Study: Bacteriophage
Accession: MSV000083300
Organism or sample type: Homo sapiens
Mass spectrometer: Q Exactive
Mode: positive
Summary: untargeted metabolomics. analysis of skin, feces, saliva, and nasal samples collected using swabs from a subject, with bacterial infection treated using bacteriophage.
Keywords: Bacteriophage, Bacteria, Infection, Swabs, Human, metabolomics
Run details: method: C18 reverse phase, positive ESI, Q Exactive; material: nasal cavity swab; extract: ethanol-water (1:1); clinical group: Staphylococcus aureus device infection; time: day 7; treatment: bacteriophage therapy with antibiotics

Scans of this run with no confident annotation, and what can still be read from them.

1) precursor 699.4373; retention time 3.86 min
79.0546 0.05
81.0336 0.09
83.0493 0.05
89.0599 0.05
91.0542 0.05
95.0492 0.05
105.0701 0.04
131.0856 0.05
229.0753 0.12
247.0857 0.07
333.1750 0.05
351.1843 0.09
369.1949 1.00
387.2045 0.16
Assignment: Low-mass fragments fit 95.0492 C6H7O+, 91.0542 C7H7+, 89.0599 C4H9O2+, 81.0336 C5H5O+, 79.0546 C6H7+.

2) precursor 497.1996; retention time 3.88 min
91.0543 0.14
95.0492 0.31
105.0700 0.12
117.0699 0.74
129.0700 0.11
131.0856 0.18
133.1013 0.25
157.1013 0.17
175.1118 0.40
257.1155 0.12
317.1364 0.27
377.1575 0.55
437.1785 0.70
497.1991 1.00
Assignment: Likely formula C22H34O11 ([M+Na]+, ion C22H34NaO11+).
Peak formulas, by exact mass: m/z 91.0543 C7H7+; m/z 95.0492 C6H7O+; m/z 105.0700 C8H9+; m/z 117.0699 C9H9+; m/z 129.0700 C10H9+; m/z 131.0856 C10H11+; m/z 133.1013 C10H13+; m/z 157.1013 C12H13+; m/z 175.1118 C12H15O+; m/z 257.1155 C14H18NaO3+; m/z 317.1364 C16H22NaO5+ loss of C6H12O6; m/z 377.1575 C18H26NaO7+ loss of C4H8O4; m/z 437.1785 C20H30NaO9+ loss of C2H4O2; m/z 497.1991 C22H34NaO11+ precursor

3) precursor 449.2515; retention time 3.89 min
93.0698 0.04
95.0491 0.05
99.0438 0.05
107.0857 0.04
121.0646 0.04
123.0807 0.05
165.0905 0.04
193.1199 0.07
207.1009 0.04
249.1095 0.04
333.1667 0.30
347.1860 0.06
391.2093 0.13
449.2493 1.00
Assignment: Likely formula C23H38O7 ([M+Na]+, ion C23H38NaO7+). A better scan would help confirm this.
Peak formulas, by exact mass: m/z 93.0698 C7H9+; m/z 95.0491 C6H7O+; m/z 99.0438 C5H7O2+; m/z 107.0857 C8H11+; m/z 121.0646 C8H9O+; m/z 123.0807 C8H11O+; m/z 165.0905 C10H13O2+; m/z 193.1199 C10H18NaO2+; m/z 207.1009 C12H15O3+; m/z 249.1095 C12H18NaO4+; m/z 333.1667 C17H26NaO5+ loss of C6H12O2; m/z 347.1860 C20H27O5+ loss of C3H11NaO2; m/z 391.2093 C20H32NaO6+ loss of C3H6O; m/z 449.2493 C23H38NaO7+ precursor

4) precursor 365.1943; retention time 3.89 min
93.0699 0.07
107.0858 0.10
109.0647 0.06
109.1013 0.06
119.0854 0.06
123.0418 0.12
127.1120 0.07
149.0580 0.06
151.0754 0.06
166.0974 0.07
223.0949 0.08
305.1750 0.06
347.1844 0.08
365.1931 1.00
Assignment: Likely formula C18H30O6 ([M+Na]+, ion C18H30NaO6+). A better scan would help confirm this.
Peak formulas, by exact mass: m/z 93.0699 C7H9+; m/z 107.0858 C8H11+; m/z 109.0647 C7H9O+; m/z 109.1013 C8H13+; m/z 119.0854 C9H11+; m/z 123.0418 C5H8NaO2+; m/z 127.1120 C8H15O+; m/z 149.0580 C7H10NaO2+; m/z 151.0754 C9H11O2+; m/z 223.0949 C10H16NaO4+ loss of C8H14O2; m/z 305.1750 C18H25O4+ loss of H5NaO2; m/z 365.1931 C18H30NaO6+ precursor

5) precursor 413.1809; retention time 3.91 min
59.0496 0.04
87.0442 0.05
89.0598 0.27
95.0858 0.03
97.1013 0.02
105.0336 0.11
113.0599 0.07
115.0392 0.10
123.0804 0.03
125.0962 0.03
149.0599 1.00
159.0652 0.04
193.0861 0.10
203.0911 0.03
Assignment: Likely formula C20H28O9 ([M+H]+, ion C20H29O9+). Class: Benzene and substituted derivatives.
Peak formulas, by exact mass: m/z 59.0496 C3H7O+; m/z 87.0442 C4H7O2+; m/z 89.0598 C4H9O2+; m/z 105.0336 C7H5O+; m/z 113.0599 C6H9O2+; m/z 115.0392 C5H7O3+; m/z 149.0599 C9H9O2+; m/z 193.0861 C11H13O3+

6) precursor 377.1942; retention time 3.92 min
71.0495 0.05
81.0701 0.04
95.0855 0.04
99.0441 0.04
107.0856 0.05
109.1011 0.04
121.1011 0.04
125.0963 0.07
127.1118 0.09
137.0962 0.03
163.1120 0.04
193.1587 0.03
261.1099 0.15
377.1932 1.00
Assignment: Best ion formula, uncertain: C19H30NaO6+. Another ion of the same compound would help confirm this.
Peak formulas, by exact mass: m/z 71.0495 C4H7O+; m/z 81.0701 C6H9+; m/z 95.0855 C7H11+; m/z 99.0441 C5H7O2+; m/z 107.0856 C8H11+; m/z 109.1011 C8H13+; m/z 121.1011 C9H13+; m/z 125.0963 C8H13O+; m/z 127.1118 C8H15O+; m/z 137.0962 C9H13O+; m/z 163.1120 C11H15O+; m/z 193.1587 C13H21O+ loss of C6H9NaO5; m/z 261.1099 C13H18NaO4+ loss of C6H12O2; m/z 377.1932 C19H30NaO6+ precursor

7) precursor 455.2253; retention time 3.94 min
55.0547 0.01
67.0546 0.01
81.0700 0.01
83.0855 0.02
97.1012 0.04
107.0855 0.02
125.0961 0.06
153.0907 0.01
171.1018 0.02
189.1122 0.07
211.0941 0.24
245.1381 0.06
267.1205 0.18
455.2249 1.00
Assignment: Best ion formula, uncertain: C21H36NaO9+.
Peak formulas, by exact mass: m/z 83.0855 C6H11+; m/z 97.1012 C7H13+; m/z 107.0855 C8H11+; m/z 125.0961 C8H13O+; m/z 171.1018 C9H15O3+; m/z 189.1122 C9H17O4+; m/z 211.0941 C9H16NaO4+; m/z 245.1381 C12H21O5+; m/z 267.1205 C12H20NaO5+ loss of C9H16O4; m/z 455.2249 C21H36NaO9+ precursor

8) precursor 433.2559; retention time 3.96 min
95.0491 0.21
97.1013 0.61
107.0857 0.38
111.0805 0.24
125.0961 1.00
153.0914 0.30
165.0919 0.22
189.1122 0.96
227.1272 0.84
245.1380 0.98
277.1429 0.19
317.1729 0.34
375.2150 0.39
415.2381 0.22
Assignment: Tentative formulas, best first: C23H38NaO6+ (score 0.21, explains 85%). Low-mass fragments fit 153.0914 C9H13O2+, 125.0961 C8H13O+, 111.0805 C7H11O+, 107.0857 C8H11+, 97.1013 C7H13+, 95.0491 C6H7O+.
